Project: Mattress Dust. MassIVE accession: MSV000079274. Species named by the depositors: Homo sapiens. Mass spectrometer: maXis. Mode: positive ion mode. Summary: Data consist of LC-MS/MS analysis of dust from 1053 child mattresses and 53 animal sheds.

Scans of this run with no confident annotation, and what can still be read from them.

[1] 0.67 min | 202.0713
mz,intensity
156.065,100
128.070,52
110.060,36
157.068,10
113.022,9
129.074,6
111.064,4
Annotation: Tentative composition C8H12NO5+. (p = 0.89).
Assigned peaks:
156.065 C7H10NO3+ (CH2O2 lost)
128.070 C6H10NO2+ (C2H2O3 lost)
113.022 C5H5O3+ (C3H7NO2 lost)
110.060 C6H8NO+ (C2H4O4 lost)
Candidates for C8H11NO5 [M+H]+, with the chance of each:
1-(1-carboxyethyl)-5-oxopyrrolidine-2-carboxylic acid, CC(C(=O)O)N1C(=O)CCC1C(=O)O 14%
1-(1-carboxyethyl)-5-oxopyrrolidine-3-carboxylic acid, CC(C(=O)O)N1CC(C(=O)O)CC1=O 8%
something else 78%

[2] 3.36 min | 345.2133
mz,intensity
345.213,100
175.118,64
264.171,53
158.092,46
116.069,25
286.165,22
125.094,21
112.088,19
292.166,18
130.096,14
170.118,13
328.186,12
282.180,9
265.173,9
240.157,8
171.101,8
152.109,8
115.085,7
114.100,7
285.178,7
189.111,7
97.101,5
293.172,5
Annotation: C15H29N4O5+; most likely C15H28N4O5 as [M+H]+. No structure assigned. Class: Carboxylic acids and derivatives. (p = 0.90).
Assigned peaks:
345.213 precursor
328.186 C15H26N3O5+ (NH3 lost)
292.166 C15H22N3O3+ (2 H2O + NH3 lost)
286.165 C14H24NO5+ (CH5N3 lost)
285.178 C14H25N2O4+ (CH4N2O lost)
282.180 C14H24N3O3+ (CH5NO2 lost)
264.171 C14H22N3O2+ (CH7NO3 lost)
189.111 C9H17O4+
175.118 C6H15N4O2+
171.101 C9H15O3+
170.118 C9H16NO2+
158.092 C6H12N3O2+
130.096 C5H12N3O+
115.085 C5H11N2O+
112.088 C5H10N3+
97.101 C7H13+
Candidates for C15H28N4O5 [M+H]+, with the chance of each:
N=C(N)NCCCC(NC(=O)CCCCCCCC(=O)O)C(=O)O (in silico) 21%
something else 79%

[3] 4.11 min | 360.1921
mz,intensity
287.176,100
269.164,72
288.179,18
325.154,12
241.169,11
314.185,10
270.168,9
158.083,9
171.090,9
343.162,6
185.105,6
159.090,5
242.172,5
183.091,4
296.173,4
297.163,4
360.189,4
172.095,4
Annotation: C19H26N3O4+; most likely C19H25N3O4 as [M+H]+. No structure assigned. (p = 0.78).
Assigned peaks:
360.189 precursor
343.162 C19H23N2O4+ (NH3 lost)
325.154 C19H21N2O3+ (H2O + NH3 lost)
314.185 C18H24N3O2+ (CH2O2 lost)
287.176 C17H23N2O2+ (C2H3NO2 lost)
269.164 C17H21N2O+ (C2H5NO3 lost)
241.169 C16H21N2+
183.091 C12H11N2+
171.090 C11H11N2+

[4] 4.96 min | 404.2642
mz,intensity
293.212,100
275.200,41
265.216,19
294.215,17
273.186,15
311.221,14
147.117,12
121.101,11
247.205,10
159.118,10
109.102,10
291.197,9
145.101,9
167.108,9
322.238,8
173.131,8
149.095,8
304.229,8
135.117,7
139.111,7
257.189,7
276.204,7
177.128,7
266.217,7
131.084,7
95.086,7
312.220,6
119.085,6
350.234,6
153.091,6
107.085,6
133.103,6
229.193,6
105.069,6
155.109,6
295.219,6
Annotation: Tentative composition C20H38NO7+. (p = 0.87).
Assigned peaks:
350.234 C20H32NO4+ (3 H2O lost)
322.238 C19H32NO3+ (CH6O4 lost)
312.220 C17H30NO4+ (C3H8O3 lost)
311.221 C18H31O4+ (C2H7NO3 lost)
304.229 C19H30NO2+
293.212 C18H29O3+
291.197 C18H27O3+
275.200 C18H27O2+
273.186 C18H25O2+
265.216 C17H29O2+
257.189 C18H25O+
247.205 C17H27O+
229.193 C17H25+
177.128 C12H17O+
173.131 C13H17+
167.108 C10H15O2+
159.118 C12H15+
153.091 C9H13O2+
149.095 C10H13O+
147.117 C11H15+
145.101 C11H13+
139.111 C9H15O+
135.117 C10H15+
131.084 C10H11+
121.101 C9H13+
119.085 C9H11+
109.102 C8H13+
107.085 C8H11+
105.069 C8H9+
95.086 C7H11+

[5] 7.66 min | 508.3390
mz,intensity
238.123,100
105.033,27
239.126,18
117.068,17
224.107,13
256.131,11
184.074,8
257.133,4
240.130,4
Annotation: Candidate ion formulas, none certain: C25H51NO7P+, score 0.50; C32H46NO4+, score 0.13. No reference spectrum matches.
